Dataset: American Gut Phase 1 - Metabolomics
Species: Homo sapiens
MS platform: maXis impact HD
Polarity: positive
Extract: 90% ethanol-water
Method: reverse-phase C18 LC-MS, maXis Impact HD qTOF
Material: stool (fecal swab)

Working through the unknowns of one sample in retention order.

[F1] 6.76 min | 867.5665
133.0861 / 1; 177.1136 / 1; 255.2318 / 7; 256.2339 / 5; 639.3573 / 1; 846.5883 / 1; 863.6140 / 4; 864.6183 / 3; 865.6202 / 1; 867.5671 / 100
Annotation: Tentative composition C42H84NaO16+. Another ion of the same compound would help confirm this.

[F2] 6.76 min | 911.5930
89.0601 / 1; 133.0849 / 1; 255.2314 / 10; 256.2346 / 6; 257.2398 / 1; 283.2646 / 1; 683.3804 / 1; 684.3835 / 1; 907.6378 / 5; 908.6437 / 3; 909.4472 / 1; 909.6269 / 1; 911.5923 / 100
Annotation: [M+Na]+ of C44H88O17; probably CCCCCCCCCCCCCC(=O)OCCOCCOCCOCCOCCOCCOCCOCCOCCOCCOCCOCCOCCOCCOCCO or a near isomer.

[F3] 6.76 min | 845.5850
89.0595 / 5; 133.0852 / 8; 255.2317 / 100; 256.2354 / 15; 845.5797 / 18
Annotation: [M+H]+ of C42H84O16; a weak lead is CCCCCCCCCCCCCC(=O)OCCOCCOCCOCCOCCOCCOCCOCCOCCOCCOCCOCCOCCOCCO or something close to it. Confidence 0.62.
Candidates for C42H84O16 [M+H]+, with the chance of each: 0.62 CCCCCCCCCCCCCC(=O)OCCOCCOCCOCCOCCOCCOCCOCCOCCOCCOCCOCCOCCOCCO; 0.38 other
Peak assignments: 845.5797 precursor; 255.2317 C16H31O2+; 133.0852 C6H13O3+; 89.0595 C4H9O2+

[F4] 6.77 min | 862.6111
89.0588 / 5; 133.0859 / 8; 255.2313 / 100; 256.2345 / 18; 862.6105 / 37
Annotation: [M+NH4]+ of C42H84O16; probably CCCCCCCCCCCCCC(=O)OCCOCCOCCOCCOCCOCCOCCOCCOCCOCCOCCOCCOCCOCCO or a near isomer. Class: Fatty Acyls. Confidence 0.78.
Candidates for C42H84O16 [M+NH4]+, with the chance of each: 0.78 CCCCCCCCCCCCCC(=O)OCCOCCOCCOCCOCCOCCOCCOCCOCCOCCOCCOCCOCCOCCO; 0.22 other
Peak assignments: 862.6105 precursor; 255.2313 C16H31O2+; 133.0859 C6H13O3+; 89.0588 C4H9O2+

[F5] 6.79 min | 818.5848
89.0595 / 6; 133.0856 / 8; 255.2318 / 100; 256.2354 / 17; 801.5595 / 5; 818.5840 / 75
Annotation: [M+NH4]+ of C40H80O15; probably CCCCCCCCCCCCCC(=O)OCCOCCOCCOCCOCCOCCOCCOCCOCCOCCOCCOCCOCCO or a near isomer. Class: Fatty Acyls. Confidence 0.78.
Candidates for C40H80O15 [M+NH4]+, with the chance of each: 0.78 CCCCCCCCCCCCCC(=O)OCCOCCOCCOCCOCCOCCOCCOCCOCCOCCOCCOCCOCCO; 0.22 other
Peak assignments: 818.5840 precursor; 255.2318 C16H31O2+; 133.0856 C6H13O3+; 89.0595 C4H9O2+

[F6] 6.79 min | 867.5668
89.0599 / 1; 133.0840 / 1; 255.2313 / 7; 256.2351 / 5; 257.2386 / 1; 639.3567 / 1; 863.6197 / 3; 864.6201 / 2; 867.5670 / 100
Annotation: Tentative composition C42H84NaO16+. Another ion of the same compound would help confirm this.

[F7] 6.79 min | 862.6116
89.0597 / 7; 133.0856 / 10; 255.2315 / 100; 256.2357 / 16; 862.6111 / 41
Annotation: [M+NH4]+ of C42H84O16; probably CCCCCCCCCCCCCC(=O)OCCOCCOCCOCCOCCOCCOCCOCCOCCOCCOCCOCCOCCOCCO or a near isomer. Class: Fatty Acyls. Confidence 0.78.
Candidates for C42H84O16 [M+NH4]+, with the chance of each: 0.78 CCCCCCCCCCCCCC(=O)OCCOCCOCCOCCOCCOCCOCCOCCOCCOCCOCCOCCOCCOCCO; 0.22 other
Peak assignments: 862.6111 precursor; 255.2315 C16H31O2+; 133.0856 C6H13O3+; 89.0597 C4H9O2+

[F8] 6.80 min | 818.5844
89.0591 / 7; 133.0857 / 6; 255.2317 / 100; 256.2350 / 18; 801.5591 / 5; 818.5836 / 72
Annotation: [M+NH4]+ of C40H80O15; probably CCCCCCCCCCCCCC(=O)OCCOCCOCCOCCOCCOCCOCCOCCOCCOCCOCCOCCOCCO or a near isomer. Class: Fatty Acyls. Confidence 0.78.
Candidates for C40H80O15 [M+NH4]+, with the chance of each: 0.78 CCCCCCCCCCCCCC(=O)OCCOCCOCCOCCOCCOCCOCCOCCOCCOCCOCCOCCOCCO; 0.22 other
Peak assignments: 818.5836 precursor; 255.2317 C16H31O2+; 133.0857 C6H13O3+; 89.0591 C4H9O2+

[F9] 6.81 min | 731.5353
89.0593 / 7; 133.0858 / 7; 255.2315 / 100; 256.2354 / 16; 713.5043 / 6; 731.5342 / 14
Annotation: Low-mass fragments fit 133.0858 C6H13O3+, 89.0593 C4H9O2+.

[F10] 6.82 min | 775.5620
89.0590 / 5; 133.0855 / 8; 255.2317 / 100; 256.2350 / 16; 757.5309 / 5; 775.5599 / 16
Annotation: Tentative composition C39H81O14+. What was isolated is the M+2 isotope of that ion. Confidence 0.62.

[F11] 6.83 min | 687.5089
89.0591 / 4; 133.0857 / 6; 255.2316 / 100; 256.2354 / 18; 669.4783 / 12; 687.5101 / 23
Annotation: Tentative composition C35H73O12+. What was isolated is the M+2 isotope of that ion. Confidence 0.64.

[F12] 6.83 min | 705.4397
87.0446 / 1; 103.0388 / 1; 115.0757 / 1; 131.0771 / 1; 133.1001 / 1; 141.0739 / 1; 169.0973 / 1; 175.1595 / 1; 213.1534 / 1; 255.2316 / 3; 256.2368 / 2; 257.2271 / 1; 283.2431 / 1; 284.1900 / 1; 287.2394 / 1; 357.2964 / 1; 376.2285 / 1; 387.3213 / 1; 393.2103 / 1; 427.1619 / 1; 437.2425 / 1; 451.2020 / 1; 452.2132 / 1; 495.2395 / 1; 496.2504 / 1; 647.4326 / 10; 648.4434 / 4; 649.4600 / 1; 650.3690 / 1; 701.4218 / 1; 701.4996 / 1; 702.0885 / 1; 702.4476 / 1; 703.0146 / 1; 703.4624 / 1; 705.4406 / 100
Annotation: Ion C34H66NaO13+, likely [M+Na]+ of C34H66O13; structure open. A better scan would help confirm this. Confidence 0.87.
Candidates for C34H66O13 [M+Na]+, with the chance of each: 0.17 CCCCCCCCCCCCCC(=O)OCCOCCOCCOCCOCCOCCOCCOCCOCCOCC(=O)O (in silico); 0.83 other
Peak assignments: 705.4406 precursor; 393.2103 C18H33O9+; 387.3213 C24H44NaO2+; 357.2964 C21H41O4+; 255.2316 C16H31O2+; 133.1001 C10H13+; 115.0757 C6H11O2+; 103.0388 C4H7O3+; 87.0446 C4H7O2+

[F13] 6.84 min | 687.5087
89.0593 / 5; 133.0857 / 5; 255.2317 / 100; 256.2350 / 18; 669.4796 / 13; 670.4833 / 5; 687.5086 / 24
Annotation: Tentative composition C35H73O12+. Class: Organooxygen compounds. What was isolated is the M+2 isotope of that ion. Confidence 0.72.

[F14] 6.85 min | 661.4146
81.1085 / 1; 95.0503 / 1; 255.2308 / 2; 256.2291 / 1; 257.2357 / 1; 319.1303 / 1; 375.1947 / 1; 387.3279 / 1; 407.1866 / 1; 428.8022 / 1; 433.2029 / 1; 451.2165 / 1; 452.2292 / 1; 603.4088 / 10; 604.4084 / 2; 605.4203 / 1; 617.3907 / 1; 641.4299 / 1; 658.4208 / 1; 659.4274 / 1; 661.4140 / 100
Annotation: Ion C32H62NaO12+, likely [M+Na]+ of C32H62O12; structure open. A better scan would help confirm this. Confidence 0.87.
Candidates for C32H62O12 [M+Na]+, with the chance of each: 0.17 CCCCCCCCCCCCCC(=O)OCCOCCOCCOCCOCCOCCOCCOCCOCC(=O)O (in silico); 0.83 other
Peak assignments: 661.4140 precursor; 603.4088 C32H59O10+ loss of H3NaO2; 451.2165 C20H35O11+; 433.2029 C18H34NaO10+; 407.1866 C16H32NaO10+; 255.2308 C16H31O2+

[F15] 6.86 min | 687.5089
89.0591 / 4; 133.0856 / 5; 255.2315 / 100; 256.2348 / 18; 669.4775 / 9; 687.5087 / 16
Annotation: Ion C35H73O12+, likely [M+H]+ of C35H72O12; structure open. Class: Organooxygen compounds. What was isolated is the M+2 isotope of that ion. Confidence 0.72.

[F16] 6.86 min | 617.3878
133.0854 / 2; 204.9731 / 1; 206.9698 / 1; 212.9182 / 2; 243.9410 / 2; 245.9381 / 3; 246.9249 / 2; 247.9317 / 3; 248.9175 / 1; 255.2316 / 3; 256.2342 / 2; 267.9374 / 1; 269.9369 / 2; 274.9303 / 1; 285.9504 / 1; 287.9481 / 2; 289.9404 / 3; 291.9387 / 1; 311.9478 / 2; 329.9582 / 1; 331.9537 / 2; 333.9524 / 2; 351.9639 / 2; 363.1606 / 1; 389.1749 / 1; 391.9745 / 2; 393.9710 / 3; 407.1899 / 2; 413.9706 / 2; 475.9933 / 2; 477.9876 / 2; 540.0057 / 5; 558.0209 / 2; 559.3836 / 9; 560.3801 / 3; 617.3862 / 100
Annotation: Tentative composition C30H58NaO11+. A better scan would help confirm this.
